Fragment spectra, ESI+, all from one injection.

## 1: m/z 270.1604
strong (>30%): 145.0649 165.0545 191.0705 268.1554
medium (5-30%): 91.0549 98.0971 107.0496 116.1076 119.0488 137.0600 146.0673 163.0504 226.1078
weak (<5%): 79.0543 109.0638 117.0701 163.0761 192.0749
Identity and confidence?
Fragments with one fitting formula: 119.0488 C8H7O+, 116.1076 C6H14NO+, 107.0496 C7H7O+, 98.0971 C6H12N+. tR 1.8 min.

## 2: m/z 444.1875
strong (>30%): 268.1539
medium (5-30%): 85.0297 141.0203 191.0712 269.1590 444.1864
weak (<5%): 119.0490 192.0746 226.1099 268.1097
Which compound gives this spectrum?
[M+H]+ of C20H29NO10; a weak lead is CC(C)NCC(COc1ccc(CC(=O)O)cc1)OC1OC(C(=O)O)C(O)C(O)C1O or something close to it. Class: Organooxygen compounds. tR 2.2 min.
Chance of each structure for C20H29NO10 [M+H]+: CC(C)NCC(COc1ccc(CC(=O)O)cc1)OC1OC(C(=O)O)C(O)C(O)C1O, p=0.68 | CC(C)NCC(O)COc1ccc(CC(=O)OC2OC(C(=O)O)C(O)C(O)C2O)cc1 (in silico), p=0.03 | none of these, p=0.29
Peak formulas, by exact mass: 191.0712: C11H11O3+ | 268.1539: C14H22NO4+ | 444.1864: C20H30NO10+ (precursor)

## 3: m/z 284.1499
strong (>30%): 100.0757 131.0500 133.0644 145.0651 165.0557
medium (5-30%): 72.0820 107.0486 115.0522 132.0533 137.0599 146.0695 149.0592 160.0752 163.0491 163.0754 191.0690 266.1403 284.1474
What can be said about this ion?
C14H22NO5+; most likely C14H21NO5 as [M+H]+. No structure assigned. tR 2.7 min.
Chance of each structure for C14H21NO5 [M+H]+: CC(C)N(O)CC(O)COc1ccc(CC(=O)O)cc1 (in silico), p=0.14 | none of these, p=0.86
Peak formulas, by exact mass: 100.0757: C5H10NO+ | 107.0486: C7H7O+ | 131.0500: C9H7O+ | 133.0644: C9H9O+ | 137.0599: C8H9O2+ | 145.0651: C10H9O+ | 149.0592: C9H9O2+ | 163.0754: C10H11O2+ | 165.0557: C9H9O3+ | 284.1474: C14H22NO5+ (precursor)

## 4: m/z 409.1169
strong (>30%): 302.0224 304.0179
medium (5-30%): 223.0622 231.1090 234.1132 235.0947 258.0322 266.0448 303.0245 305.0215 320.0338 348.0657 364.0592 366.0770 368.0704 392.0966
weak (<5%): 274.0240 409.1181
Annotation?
Tentative composition C19H22ClN2O6+. Much of the strong signal is not assigned to this ion. tR 3.0 min.

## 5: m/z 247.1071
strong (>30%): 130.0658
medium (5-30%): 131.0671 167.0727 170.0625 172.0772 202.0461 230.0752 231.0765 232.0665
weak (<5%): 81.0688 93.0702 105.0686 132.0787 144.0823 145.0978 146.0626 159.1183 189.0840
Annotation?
Ion formula C13H15N2O3+; adduct and structure open. This scan alone may not settle the call. tR 3.1 min.
Peak formulas, by exact mass: 93.0702: C7H9+ | 130.0658: C9H8N+ | 167.0727: C12H9N+•

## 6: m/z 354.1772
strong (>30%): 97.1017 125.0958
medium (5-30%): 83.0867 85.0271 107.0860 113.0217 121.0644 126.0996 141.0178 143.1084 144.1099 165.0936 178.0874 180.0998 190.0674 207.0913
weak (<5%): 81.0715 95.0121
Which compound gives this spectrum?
Fragments with one fitting formula: 107.0860 C8H11+, 97.1017 C7H13+. tR 3.2 min.

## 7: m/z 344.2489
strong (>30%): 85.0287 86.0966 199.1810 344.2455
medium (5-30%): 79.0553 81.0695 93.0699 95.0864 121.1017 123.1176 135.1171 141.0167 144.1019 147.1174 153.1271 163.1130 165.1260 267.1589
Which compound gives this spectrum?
Fragments with one fitting formula: 144.1019 C7H14NO2+, 135.1171 C10H15+, 121.1017 C9H13+, 93.0699 C7H9+, 86.0966 C5H12N+, 85.0287 C4H5O2+, 81.0695 C6H9+. Possible markers: 86.0966 (leucine or isoleucine immonium). tR 3.4 min.

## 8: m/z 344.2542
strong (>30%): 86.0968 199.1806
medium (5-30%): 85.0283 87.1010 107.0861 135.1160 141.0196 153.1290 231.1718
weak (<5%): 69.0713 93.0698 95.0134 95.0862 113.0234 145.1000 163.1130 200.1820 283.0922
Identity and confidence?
C17H34N3O4+; most likely C17H33N3O4 as [M+H]+. No structure assigned. tR 3.5 min.
Peak formulas, by exact mass: 85.0283: C4H5O2+ | 86.0968: C5H12N+ | 93.0698: C7H9+ | 107.0861: C8H11+ | 113.0234: C5H5O3+ | 135.1160: C10H15+ | 199.1806: C11H23N2O+

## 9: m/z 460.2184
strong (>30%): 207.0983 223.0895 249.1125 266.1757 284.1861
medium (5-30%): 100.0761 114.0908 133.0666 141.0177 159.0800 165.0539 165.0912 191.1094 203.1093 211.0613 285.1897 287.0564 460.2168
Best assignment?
Tentative composition C21H34NO10+. tR 3.5 min.
Peak formulas, by exact mass: 100.0761: C5H10NO+ | 114.0908: C6H12NO+ | 141.0177: C6H5O4+ | 159.0800: C11H11O+ | 165.0539: C9H9O3+ | 165.0912: C10H13O2+ | 211.0613: C10H11O5+ | 249.1125: C14H17O4+ | 266.1757: C15H24NO3+ | 284.1861: C15H26NO4+ | 460.2168: C21H34NO10+ (precursor)

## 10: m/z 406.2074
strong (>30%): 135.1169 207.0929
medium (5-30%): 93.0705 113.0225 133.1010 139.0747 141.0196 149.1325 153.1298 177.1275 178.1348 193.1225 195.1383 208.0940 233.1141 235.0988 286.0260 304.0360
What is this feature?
C18H32NO9+; most likely C18H28O9 as [M+NH4]+. No structure assigned. tR 3.6 min.
Peak formulas, by exact mass: 93.0705: C7H9+ | 113.0225: C5H5O3+ | 133.1010: C10H13+ | 135.1169: C10H15+ | 139.0747: C8H11O2+ | 149.1325: C11H17+ | 177.1275: C12H17O+ | 178.1348: C12H18O+• | 193.1225: C12H17O2+ | 195.1383: C12H19O2+

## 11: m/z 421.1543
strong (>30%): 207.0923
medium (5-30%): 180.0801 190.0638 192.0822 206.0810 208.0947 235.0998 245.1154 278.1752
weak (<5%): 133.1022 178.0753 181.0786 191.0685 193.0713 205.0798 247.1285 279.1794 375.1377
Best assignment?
Likely Losartan Carboxaldehyde, CCCCc1nc(Cl)c(C=O)n1Cc1ccc(-c2ccccc2-c2nn[nH]n2)cc1 (C22H21ClN6O, [M+H]+). tR 3.9 min.
Chance of each structure for C22H21ClN6O [M+H]+: Losartan Carboxaldehyde, CCCCc1nc(Cl)c(C=O)n1Cc1ccc(-c2ccccc2-c2nn[nH]n2)cc1, p=0.81 | none of these, p=0.19
Peak formulas, by exact mass: 133.1022: C10H13+ | 180.0801: C13H10N+ | 181.0786: C11H14Cl+ | 206.0810: C6H13ClN5O+ | 207.0923: C14H11N2+ | 235.0998: C13H16ClN2+ | 245.1154: C11H13N6O+

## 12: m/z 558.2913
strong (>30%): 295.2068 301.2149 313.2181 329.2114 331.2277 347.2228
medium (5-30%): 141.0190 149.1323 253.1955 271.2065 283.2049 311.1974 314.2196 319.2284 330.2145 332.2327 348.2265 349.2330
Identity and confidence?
C27H44NO11+; most likely C27H40O11 as [M+NH4]+. No structure assigned. Class: Steroids and steroid derivatives. tR 4.0 min.
Peak formulas, by exact mass: 141.0190: C6H5O4+ | 149.1323: C11H17+ | 253.1955: C19H25+ | 271.2065: C19H27O+ | 295.2068: C21H27O+ | 329.2114: C21H29O3+ | 331.2277: C21H31O3+ | 347.2228: C21H31O4+

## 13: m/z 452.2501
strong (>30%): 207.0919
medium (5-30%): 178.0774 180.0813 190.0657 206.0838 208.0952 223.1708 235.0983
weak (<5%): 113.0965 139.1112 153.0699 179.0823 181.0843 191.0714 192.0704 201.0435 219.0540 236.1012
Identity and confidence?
Ion formula C20H38NO10+; adduct and structure open. This scan alone may not settle the call. Much of the strong signal is not assigned to this ion. tR 4.0 min.

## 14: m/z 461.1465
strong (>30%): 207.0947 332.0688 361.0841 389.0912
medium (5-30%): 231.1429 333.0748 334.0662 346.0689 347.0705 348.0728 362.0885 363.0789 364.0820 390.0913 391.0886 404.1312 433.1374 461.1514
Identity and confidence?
Tentative composition C22H23ClN6NaO2+. tR 4.3 min.

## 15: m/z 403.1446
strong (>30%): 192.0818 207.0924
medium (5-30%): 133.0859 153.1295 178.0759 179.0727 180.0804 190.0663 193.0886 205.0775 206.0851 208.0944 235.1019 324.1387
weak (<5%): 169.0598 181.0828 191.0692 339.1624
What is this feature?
Tentative composition C22H20ClN6+. tR 4.3 min.
Chance of each structure: CCC=Cc1nc(Cl)c(CO)n1Cc1ccc(-c2ccccc2-c2nn[nH]n2)cc1 as [M+H-H2O]+, p=0.16 | C#CCCc1nc(Cl)c(C)n1Cc1ccc(-c2ccccc2-c2nn[nH]n2)cc1 as [M+H]+ (in silico), p=0.07 | none of these, p=0.77
Peak formulas, by exact mass: 180.0804: C13H10N+ | 192.0818: C14H10N+ | 205.0775: C13H14Cl+ | 206.0851: C13H15Cl+• | 207.0924: C14H11N2+

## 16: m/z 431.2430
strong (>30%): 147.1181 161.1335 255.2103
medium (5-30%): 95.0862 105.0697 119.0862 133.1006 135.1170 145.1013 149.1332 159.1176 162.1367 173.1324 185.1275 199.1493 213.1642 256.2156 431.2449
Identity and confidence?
Likely Androsterone glucuronide, CC12CCC3C(CCC4CC(OC5OC(C(=O)O)C(O)C(O)C5O)CCC43C)C1CCC2=O or a close isomer (C25H38O8, [M+H-2H2O]+). Class: Steroids and steroid derivatives. tR 4.7 min.
Chance of each structure for C25H38O8 [M+H-2H2O]+: Androsterone glucuronide, CC12CCC3C(CCC4CC(OC5OC(C(=O)O)C(O)C(O)C5O)CCC43C)C1CCC2=O, p=0.82 | 5alpha-dihydrotestosterone 17-O-(beta-glucuronate), CC12CCC(=O)CC1CCC1C2CCC2(C)C(OC3OC(C(=O)O)C(O)C(O)C3O)CCC12, p=0.06 | none of these, p=0.12
Peak formulas, by exact mass: 95.0862: C7H11+ | 105.0697: C8H9+ | 119.0862: C9H11+ | 133.1006: C10H13+ | 135.1170: C10H15+ | 145.1013: C11H13+ | 149.1332: C11H17+ | 159.1176: C12H15+ | 161.1335: C12H17+ | 173.1324: C13H17+ | 199.1493: C15H19+ | 213.1642: C16H21+ | 255.2103: C19H27+ | 431.2449: C25H35O6+ (precursor)

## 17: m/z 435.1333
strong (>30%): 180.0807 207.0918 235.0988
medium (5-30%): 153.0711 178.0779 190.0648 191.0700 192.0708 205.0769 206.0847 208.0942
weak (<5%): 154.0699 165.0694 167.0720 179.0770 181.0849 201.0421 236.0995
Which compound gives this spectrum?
C22H20ClN6O2+; most likely C22H19ClN6O2 as [M+H]+. No structure assigned. tR 4.9 min.
Peak formulas, by exact mass: 178.0779: C14H10+• | 180.0807: C13H10N+ | 190.0648: C14H8N+ | 201.0421: C8H10ClN2O2+ | 205.0769: C14H9N2+ | 206.0847: C14H10N2+• | 207.0918: C14H11N2+ | 235.0988: C14H11N4+

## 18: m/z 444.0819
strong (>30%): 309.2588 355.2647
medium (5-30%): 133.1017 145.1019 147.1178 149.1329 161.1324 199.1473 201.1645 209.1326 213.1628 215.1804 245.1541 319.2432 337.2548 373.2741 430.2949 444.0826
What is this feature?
Tentative composition C20H20ClNNaO7+. Another ion of the same compound would help confirm this. Much of the strong signal is not assigned to this ion. tR 5.0 min.

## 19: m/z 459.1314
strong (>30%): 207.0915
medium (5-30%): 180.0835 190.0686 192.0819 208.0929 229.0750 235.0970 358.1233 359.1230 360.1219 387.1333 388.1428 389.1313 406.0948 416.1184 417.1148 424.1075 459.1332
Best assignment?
Ion formula C22H21ClN6NaO2+; adduct and structure open. tR 5.1 min.

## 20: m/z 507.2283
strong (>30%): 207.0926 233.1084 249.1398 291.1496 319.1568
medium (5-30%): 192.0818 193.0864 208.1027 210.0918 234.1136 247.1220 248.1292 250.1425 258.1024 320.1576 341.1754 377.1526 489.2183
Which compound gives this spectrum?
C27H32ClN6O2+; most likely C27H31ClN6O2 as [M+H]+. No structure assigned. tR 5.2 min.
Peak formulas, by exact mass: 192.0818: C14H10N+ | 207.0926: C14H11N2+ | 210.0918: C14H12NO+ | 233.1084: C16H13N2+ | 247.1220: C11H20ClN2O2+ | 258.1024: C17H12N3+ | 291.1496: C19H19N2O+ | 377.1526: C22H22ClN4+ | 489.2183: C27H30ClN6O+ loss of H2O

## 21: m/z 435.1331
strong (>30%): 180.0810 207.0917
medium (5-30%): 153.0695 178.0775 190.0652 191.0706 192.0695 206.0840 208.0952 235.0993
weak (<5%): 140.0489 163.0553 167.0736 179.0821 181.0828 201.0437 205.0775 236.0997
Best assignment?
C22H20ClN6O2+; most likely C22H19ClN6O2 as [M+H]+. No structure assigned. tR 5.3 min.
Peak formulas, by exact mass: 153.0695: C12H9+ | 180.0810: C13H10N+ | 190.0652: C14H8N+ | 206.0840: C14H10N2+• | 207.0917: C14H11N2+

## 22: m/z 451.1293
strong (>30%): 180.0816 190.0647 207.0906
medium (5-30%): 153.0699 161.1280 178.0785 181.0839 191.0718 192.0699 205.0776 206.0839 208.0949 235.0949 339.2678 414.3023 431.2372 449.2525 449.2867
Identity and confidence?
C22H20ClN6O3+; most likely C22H19ClN6O3 as [M+H]+. No structure assigned. tR 5.3 min.

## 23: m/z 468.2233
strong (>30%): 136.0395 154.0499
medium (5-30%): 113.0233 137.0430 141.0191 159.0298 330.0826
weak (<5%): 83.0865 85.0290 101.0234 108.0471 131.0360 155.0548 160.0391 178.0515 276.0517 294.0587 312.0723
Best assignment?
C23H34NO9+; most likely C23H33NO9 as [M+H]+. No structure assigned. tR 5.8 min.
Peak formulas, by exact mass: 85.0290: C4H5O2+ | 113.0233: C5H5O3+ | 136.0395: C7H6NO2+ | 141.0191: C6H5O4+ | 154.0499: C7H8NO3+ | 159.0298: C6H7O5+ | 330.0826: C13H16NO9+

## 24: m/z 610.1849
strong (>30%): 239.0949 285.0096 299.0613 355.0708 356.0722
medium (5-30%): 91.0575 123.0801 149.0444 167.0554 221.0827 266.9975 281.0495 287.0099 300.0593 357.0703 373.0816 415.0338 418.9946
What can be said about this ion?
Likely siloxane background ion. This scan alone may not settle the call. tR 10.8 min.

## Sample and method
Source: Homo sapiens
MS platform: maXis
Treatment: storage in fridge for 24 hours
Material: urine
Data set: Urine Storage Study 5.16.22
